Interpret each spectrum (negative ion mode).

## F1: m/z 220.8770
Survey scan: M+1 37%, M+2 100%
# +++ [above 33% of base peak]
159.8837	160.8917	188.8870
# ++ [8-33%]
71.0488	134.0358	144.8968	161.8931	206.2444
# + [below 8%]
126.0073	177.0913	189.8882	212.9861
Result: Likely inorganic or metal-containing ion. Observed at 8.5 min. CE 21.5.

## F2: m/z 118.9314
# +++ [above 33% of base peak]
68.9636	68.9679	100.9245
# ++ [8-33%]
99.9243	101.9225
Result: Likely inorganic or metal-containing ion. The spectrum may be mixed. Observed at 8.5 min. CE 21.5.

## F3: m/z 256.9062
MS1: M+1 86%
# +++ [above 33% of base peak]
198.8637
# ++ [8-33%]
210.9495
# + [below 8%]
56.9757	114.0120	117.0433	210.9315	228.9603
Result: Likely inorganic or metal-containing ion. This scan alone may not settle the call. Observed at 8.4 min. CE 21.5.

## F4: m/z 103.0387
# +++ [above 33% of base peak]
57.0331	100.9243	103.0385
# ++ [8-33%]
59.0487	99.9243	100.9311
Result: Mass differences fit CH2O2 to 57.0331. The spectrum may be mixed. Observed at 8.4 min. CE 21.5.

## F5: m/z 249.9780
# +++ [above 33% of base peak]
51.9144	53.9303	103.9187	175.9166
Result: Likely inorganic or metal-containing ion. The spectrum may be mixed. Observed at 8.5 min. CE 21.5.

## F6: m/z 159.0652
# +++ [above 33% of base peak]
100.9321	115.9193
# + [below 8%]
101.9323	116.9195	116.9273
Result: Likely inorganic or metal-containing ion. The spectrum may be mixed. Observed at 8.4 min. CE 21.5.

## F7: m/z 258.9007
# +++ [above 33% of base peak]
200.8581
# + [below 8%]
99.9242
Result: Likely inorganic or metal-containing ion. This scan alone may not settle the call. Observed at 8.5 min. CE 21.5.

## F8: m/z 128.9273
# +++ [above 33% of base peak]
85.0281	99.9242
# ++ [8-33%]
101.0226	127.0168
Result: Likely inorganic or metal-containing ion. This scan alone may not settle the call. The spectrum may be mixed. Observed at 8.4 min. CE 21.5.

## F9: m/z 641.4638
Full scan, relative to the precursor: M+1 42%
# +++ [above 33% of base peak]
125.0958	403.2330 [C20H35O8-]	499.3647 [C28H51O7-]	641.4649 [precursor]
# ++ [8-33%]
159.1014	187.0961	243.1237 [C12H19O5-]	255.2329 [C16H31O2-]
# + [below 8%]
158.9743	192.2094	440.4167	443.9809	450.4093	505.9887
Result: Composition C36H65O9-; not identified further. Observed at 8.5 min. CE 21.5.

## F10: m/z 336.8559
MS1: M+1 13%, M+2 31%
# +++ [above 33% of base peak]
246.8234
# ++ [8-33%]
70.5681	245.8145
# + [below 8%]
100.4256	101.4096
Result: Likely inorganic or metal-containing ion. This scan alone may not settle the call. Observed at 8.5 min. CE 21.5.

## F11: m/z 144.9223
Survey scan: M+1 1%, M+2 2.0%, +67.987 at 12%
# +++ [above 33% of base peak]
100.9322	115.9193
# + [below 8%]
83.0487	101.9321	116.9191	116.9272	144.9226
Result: Likely inorganic or metal-containing ion. Observed at 8.5 min. CE 21.5.

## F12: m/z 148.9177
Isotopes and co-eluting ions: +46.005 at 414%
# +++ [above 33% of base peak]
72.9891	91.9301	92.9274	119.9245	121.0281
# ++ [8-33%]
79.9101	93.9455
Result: Likely inorganic or metal-containing ion. This scan alone may not settle the call. Observed at 8.5 min. CE 21.5.

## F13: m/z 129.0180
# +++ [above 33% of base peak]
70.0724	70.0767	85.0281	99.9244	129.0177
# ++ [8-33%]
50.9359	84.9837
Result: Likely inorganic or metal-containing ion. This scan alone may not settle the call. The spectrum may be mixed. Observed at 8.5 min. CE 21.5.

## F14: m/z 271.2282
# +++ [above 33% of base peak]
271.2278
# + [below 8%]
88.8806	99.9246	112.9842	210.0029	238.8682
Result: Best ion formula, uncertain: C16H31O3-. This scan alone may not settle the call. Observed at 8.5 min. CE 21.5.

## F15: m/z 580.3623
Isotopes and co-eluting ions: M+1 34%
# +++ [above 33% of base peak]
493.3300 [C25H50O7P-]
# ++ [8-33%]
152.9947	580.3627 [precursor]
# + [below 8%]
53.0715	58.0899	75.0817	78.9577	104.1199	106.9750	171.7874	432.6980	451.4827
Result: Likely the lipid PS O-22:0 (C28H56NO9P, [M-H]-). Observed at 8.5 min. CE 21.5.

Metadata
Sample origin: Solanum lycopersicum
MS platform: Thermo Q Exactive Plus Orbitrap
Preparation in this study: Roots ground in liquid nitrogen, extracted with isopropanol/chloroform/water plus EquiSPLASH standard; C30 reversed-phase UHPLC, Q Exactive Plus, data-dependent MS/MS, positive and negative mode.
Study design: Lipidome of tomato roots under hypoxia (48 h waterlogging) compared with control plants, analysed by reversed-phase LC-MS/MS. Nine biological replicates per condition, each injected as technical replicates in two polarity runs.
Strain: Moneymaker
Extract: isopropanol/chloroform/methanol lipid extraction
Treatment: hypoxia (48 h waterlogging)
Method: C30 reversed phase, negative mode
Material: roots
Dataset: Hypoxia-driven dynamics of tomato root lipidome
